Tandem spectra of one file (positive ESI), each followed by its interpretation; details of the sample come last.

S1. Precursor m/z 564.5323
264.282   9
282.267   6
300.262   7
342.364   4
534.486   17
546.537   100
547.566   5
Ion formula probably C36H70NO3+. A better scan would help confirm this. Some main peaks are unassigned, so the spectrum may be mixed. Eluted at 47.2 min.

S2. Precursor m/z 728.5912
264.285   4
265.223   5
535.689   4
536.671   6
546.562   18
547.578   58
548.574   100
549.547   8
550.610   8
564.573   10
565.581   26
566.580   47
A weak lead: HexCer 36:2;O2, C42H79NO8, [M+H]+. What was isolated is the M+2 isotope of that ion. Eluted at 47.2 min.

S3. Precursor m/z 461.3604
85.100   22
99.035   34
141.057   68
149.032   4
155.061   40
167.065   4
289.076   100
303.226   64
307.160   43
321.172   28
Ion formula probably C29H49O4+. This ion alone may not settle the call. Some main peaks are unassigned, so the spectrum may be mixed. Eluted at 47.3 min.

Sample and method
Sample origin: Mus musculus
MS platform: LTQ Orbitrap Velos
Preparation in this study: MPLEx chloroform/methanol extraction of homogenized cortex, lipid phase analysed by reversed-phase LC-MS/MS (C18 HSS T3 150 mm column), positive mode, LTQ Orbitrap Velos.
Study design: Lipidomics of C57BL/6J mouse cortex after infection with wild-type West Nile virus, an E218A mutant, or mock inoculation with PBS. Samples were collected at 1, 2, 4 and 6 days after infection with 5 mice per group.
Sample: strain: C57BL/6J; material: brain cortex; extract: MPLEx chloroform/methanol, lipid phase; treatment: West Nile virus E218A mutant; time: 4 days; method: LC-MS/MS lipidomics, positive mode, C18 150 mm
Data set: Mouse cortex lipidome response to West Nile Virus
Keywords: omics, lipidomics, WNV
Repository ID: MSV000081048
